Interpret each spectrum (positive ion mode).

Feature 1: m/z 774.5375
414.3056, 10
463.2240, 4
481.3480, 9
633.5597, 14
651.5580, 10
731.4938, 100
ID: Tentatively the lipid PE O-38:5 (C43H78NO7P, [M+Na]+). A better scan would help confirm this. Observed at 57.8 min.
Peaks:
m/z 731.4938 C41H73NaO7P+ (C2H5N lost)

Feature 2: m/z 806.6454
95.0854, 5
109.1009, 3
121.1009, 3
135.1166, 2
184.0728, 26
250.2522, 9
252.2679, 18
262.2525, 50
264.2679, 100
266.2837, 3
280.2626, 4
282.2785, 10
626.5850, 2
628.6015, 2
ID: Tentatively the lipid HexCer 42:4;O2 (C48H87NO8, [M+H]+). Observed at 58.2 min.
Peaks:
m/z 282.2785 C18H36NO+
m/z 280.2626 C18H34NO+
m/z 264.2679 C18H34N+
m/z 262.2525 C18H32N+
m/z 252.2679 C17H34N+
m/z 250.2522 C17H32N+
m/z 184.0728 C9H12O4+•
m/z 95.0854 C7H11+

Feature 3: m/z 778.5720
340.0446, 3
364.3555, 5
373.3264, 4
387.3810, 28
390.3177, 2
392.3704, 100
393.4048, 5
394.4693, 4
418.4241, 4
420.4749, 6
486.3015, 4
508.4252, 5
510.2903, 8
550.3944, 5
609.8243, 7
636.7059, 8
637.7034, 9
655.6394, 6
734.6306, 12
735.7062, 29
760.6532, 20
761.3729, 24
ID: Ion formula probably C45H81NO7P+. Some main peaks are unassigned, so the spectrum may be mixed. Observed at 58.1 min.

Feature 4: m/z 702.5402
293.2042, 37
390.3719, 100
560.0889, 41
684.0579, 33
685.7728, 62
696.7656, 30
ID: Likely the lipid PE 34:0 (C39H78NO8P, [M+H-H2O]+). Observed at 58.2 min.

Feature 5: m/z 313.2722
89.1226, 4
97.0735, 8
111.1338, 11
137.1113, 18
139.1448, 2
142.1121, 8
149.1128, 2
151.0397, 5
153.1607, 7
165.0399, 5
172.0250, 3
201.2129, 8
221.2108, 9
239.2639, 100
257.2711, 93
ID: The ion is C19H37O3+. A better scan would help confirm this. Observed at 56.7 min.

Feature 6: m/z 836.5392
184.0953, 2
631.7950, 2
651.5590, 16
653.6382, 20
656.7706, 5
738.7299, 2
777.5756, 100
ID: Ion formula probably C46H79NO10P+. A better scan would help confirm this. Observed at 57.7 min.

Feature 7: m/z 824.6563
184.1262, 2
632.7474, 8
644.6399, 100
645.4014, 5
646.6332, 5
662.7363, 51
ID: Ion formula probably C48H90NO9+. This ion alone may not settle the call. Observed at 58.1 min.

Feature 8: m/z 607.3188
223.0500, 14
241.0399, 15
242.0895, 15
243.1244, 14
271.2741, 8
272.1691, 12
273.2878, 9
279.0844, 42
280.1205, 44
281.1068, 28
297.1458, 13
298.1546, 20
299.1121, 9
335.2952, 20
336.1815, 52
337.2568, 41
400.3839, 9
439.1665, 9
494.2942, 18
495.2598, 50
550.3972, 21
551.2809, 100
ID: Ion formula probably C33H51O6P2+. What was isolated is the M+2 isotope of that ion. Observed at 57.3 min.

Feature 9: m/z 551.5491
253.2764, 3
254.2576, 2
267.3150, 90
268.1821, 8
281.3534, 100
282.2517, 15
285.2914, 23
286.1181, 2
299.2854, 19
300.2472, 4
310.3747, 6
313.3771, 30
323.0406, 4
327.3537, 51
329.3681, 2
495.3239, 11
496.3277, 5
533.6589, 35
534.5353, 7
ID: The ion is C35H71N2O2+. A better scan would help confirm this. Observed at 58.1 min.

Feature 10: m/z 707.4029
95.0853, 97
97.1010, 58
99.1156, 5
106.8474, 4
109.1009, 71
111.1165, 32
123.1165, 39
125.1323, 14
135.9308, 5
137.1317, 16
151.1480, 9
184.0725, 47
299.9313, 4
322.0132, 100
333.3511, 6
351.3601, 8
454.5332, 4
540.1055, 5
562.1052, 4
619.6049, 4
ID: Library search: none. Ranked ion formulas (unconfirmed): C44H55N2O6+, score 0.14. Low-mass fragments fit 151.1480 C11H19+, 137.1317 C10H17+, 125.1323 C9H17+, 123.1165 C9H15+, 111.1165 C8H15+, 109.1009 C8H13+, 97.1010 C7H13+, 95.0853 C7H11+. Observed at 58.0 min.

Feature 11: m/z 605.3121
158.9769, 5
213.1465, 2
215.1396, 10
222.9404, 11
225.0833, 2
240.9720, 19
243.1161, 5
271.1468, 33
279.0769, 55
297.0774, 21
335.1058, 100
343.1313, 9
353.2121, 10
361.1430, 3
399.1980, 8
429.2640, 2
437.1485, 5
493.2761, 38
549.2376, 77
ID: The ion is C33H51O6P2+. A better scan would help confirm this. Observed at 57.2 min.

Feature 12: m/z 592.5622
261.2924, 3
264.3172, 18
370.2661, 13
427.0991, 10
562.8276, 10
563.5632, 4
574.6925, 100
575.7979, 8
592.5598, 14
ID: The ion is C38H74NO3+. A better scan would help confirm this. Some main peaks are unassigned, so the spectrum may be mixed. Observed at 57.7 min.

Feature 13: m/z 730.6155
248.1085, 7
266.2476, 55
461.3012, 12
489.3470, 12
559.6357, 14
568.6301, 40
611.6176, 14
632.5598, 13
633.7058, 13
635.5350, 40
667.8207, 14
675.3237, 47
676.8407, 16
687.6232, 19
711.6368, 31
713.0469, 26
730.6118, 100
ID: The ion is C42H84NO8+. A better scan would help confirm this. Observed at 56.6 min.

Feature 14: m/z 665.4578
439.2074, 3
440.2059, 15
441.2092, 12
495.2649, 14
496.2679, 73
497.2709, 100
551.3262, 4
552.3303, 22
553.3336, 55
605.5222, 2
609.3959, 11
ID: Ion formula probably C42H64O4P+. What was isolated is the M+2 isotope of that ion. Observed at 58.3 min.

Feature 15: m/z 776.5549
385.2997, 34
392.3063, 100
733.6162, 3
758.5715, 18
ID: Tentatively the lipid PE 40:5 (C45H80NO8P, [M+H-H2O]+). Observed at 57.0 min.

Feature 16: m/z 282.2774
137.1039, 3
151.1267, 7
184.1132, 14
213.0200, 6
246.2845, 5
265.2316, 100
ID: Ion formula probably C18H36NO+. Some main peaks are unassigned, so the spectrum may be mixed. Observed at 57.4 min.

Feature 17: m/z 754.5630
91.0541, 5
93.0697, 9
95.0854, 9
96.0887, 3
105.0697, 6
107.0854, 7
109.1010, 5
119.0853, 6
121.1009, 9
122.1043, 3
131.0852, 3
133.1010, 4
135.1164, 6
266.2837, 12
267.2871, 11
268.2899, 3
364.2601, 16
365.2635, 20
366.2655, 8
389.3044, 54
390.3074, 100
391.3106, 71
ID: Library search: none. Formula: undetermined. Low-mass fragments fit 135.1164 C10H15+, 121.1009 C9H13+, 119.0853 C9H11+, 109.1010 C8H13+, 107.0854 C8H11+, 105.0697 C8H9+, 95.0854 C7H11+, 93.0697 C7H9+. Observed at 56.9 min.

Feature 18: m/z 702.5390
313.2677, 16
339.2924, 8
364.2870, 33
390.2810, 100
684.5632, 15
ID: The ion is C39H77NO7P+. A better scan would help confirm this. Some main peaks are unassigned, so the spectrum may be mixed. Observed at 57.1 min.

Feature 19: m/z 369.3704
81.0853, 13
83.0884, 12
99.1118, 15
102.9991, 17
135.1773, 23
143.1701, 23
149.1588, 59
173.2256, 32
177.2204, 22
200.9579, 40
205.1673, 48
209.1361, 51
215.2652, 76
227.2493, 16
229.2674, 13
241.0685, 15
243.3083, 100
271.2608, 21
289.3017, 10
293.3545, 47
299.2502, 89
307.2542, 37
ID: Ion formula probably C24H49O2+. Some main peaks are unassigned, so the spectrum may be mixed. Observed at 57.7 min.

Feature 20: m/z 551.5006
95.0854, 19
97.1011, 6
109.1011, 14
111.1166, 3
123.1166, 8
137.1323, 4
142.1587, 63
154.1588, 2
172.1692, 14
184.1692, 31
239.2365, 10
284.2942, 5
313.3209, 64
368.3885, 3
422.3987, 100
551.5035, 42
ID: Ion formula probably C35H67O4+. A better scan would help confirm this. Some main peaks are unassigned, so the spectrum may be mixed. Observed at 56.6 min.

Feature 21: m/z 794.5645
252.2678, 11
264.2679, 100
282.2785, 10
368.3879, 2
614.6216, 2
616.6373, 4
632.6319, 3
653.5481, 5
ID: Likely the lipid PE 40:5 (C45H80NO8P, [M+H]+). Observed at 57.5 min.
Peaks:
m/z 653.5481 C43H73O4+ (C2H8NO4P lost)
m/z 282.2785 C18H36NO+
m/z 264.2679 C18H34N+
m/z 252.2678 C17H34N+

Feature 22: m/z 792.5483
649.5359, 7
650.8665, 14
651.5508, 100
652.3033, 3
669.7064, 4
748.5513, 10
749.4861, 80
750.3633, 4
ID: The ion is C45H79NO8P+. A better scan would help confirm this. Observed at 56.3 min.

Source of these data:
Source: Mus musculus
Acquired on: LTQ Orbitrap Velos
Material: brain cortex
Treatment: wild-type West Nile virus
Method: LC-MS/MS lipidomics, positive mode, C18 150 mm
Strain: C57BL/6J
Time: 1 days
Extract: MPLEx chloroform/methanol, lipid phase
Study: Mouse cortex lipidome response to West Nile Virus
Keywords: omics, lipidomics, WNV
